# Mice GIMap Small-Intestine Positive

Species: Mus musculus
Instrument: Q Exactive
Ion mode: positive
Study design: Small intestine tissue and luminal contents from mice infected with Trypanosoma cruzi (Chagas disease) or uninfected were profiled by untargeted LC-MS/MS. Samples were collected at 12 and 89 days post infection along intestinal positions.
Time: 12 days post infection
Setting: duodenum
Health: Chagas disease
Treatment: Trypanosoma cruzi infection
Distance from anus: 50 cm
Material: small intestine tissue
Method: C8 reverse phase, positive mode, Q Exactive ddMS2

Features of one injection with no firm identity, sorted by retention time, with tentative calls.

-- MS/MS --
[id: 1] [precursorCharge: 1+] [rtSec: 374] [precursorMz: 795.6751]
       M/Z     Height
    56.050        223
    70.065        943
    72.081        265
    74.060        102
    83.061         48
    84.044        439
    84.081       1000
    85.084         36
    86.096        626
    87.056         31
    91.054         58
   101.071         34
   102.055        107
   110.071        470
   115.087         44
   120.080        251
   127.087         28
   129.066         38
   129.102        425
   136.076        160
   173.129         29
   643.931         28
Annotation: Small ions: 136.076 C8H10NO+, 129.102 C6H13N2O+, 120.080 C8H10N+, 110.071 C5H8N3+, 102.055 C4H8NO2+, 91.054 C7H7+, 86.096 C5H12N+, 84.081 C5H10N+, 84.044 C4H6NO+, 74.060 C3H8NO+, 72.081 C4H10N+, 70.065 C4H8N+, 56.050 C3H6N+.

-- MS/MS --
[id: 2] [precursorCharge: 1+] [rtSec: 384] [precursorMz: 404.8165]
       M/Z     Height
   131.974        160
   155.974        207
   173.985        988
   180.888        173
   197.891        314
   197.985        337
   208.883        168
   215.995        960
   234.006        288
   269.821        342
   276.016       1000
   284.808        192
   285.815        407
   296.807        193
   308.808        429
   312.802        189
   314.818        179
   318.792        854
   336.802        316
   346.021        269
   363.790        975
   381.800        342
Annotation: Likely inorganic or metal-containing ion. Confidence 0.80.

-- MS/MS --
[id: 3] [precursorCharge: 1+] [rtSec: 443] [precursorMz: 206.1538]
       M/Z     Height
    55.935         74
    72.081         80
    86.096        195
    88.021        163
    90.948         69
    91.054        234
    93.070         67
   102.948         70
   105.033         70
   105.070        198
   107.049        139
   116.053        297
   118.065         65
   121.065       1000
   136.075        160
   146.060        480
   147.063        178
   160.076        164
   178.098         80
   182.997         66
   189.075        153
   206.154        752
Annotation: Ion C13H20NO+, likely [M+H]+ of C13H19NO; structure open. Confidence 0.76.
Peak assignments: 72.081 C4H10N+ | 86.096 C5H12N+ | 91.054 C7H7+ | 93.070 C7H9+ | 105.033 C7H5O+ | 105.070 C8H9+ | 107.049 C7H7O+ loss of C6H13N | 118.065 C8H8N+ loss of C5H12O | 121.065 C8H9O+ loss of C5H11N | 136.075 C8H10NO+ loss of C5H10 | 206.154 C13H20NO+ (precursor)
